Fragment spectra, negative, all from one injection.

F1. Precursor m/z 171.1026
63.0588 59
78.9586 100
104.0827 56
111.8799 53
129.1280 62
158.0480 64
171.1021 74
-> Ion formula probably C9H15O3-. This scan alone may not settle the call. Much of the strong signal is not assigned to this ion. The spectrum may be mixed. Observed at 628 s. Collision energy 35.

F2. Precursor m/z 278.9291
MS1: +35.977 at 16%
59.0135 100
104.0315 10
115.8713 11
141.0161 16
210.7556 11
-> Likely salt cluster ion: C4H6O8ClNaK-. This scan alone may not settle the call. Observed at 628 s. Collision energy 35.

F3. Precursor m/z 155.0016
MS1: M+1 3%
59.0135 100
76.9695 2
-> Ion formula probably C3H7O5S-. The call may need more than this one scan. Observed at 629 s. Collision energy 35.
Chance of each structure for C3H8O5S [M-H]-: LLQ, O=S(=O)(O)CC(O)CO (0.45); 2,2-dihydroxypropane-1-sulfonic acid, CC(O)(O)CS(=O)(=O)O (0.03); something else (0.52)

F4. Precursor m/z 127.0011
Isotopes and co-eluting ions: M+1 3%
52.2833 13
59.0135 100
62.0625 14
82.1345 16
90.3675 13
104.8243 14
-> Likely formula C3H6O4 ([M+Na-2H]-, ion C3H4NaO4-). Another ion of the same compound would help confirm this. Observed at 629 s. Collision energy 35.

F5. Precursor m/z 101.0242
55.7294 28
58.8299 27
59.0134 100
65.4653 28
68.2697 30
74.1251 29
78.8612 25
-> Losses from the precursor: C2H2O to 59.0134. Ion formula C4H5O3-; adduct and structure open. This scan alone may not settle the call. Much of the strong signal is not assigned to this ion. Observed at 629 s. Collision energy 35.

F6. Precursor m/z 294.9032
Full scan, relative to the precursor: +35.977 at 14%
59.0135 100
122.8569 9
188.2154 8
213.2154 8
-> Likely salt cluster ion: C4H6O8ClK2-. This scan alone may not settle the call. Observed at 629 s. Collision energy 35.

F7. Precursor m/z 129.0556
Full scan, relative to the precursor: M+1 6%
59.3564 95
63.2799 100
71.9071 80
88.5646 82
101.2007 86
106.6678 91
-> Ion formula C6H9O3-; adduct and structure open. This scan alone may not settle the call. Much of the strong signal is not assigned to this ion. Observed at 629 s. Collision energy 35.

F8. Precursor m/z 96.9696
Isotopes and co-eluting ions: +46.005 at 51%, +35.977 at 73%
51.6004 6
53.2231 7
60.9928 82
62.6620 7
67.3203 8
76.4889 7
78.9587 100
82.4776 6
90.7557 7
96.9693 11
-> Losses from the precursor: H2O to 78.9587, HCl to 60.9928. Ion formula probably CH2ClO3-. This scan alone may not settle the call. Observed at 630 s. Collision energy 35.

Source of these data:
Species: Vibrio cholerae
Instrument: Thermo Fusion Orbitrap
Run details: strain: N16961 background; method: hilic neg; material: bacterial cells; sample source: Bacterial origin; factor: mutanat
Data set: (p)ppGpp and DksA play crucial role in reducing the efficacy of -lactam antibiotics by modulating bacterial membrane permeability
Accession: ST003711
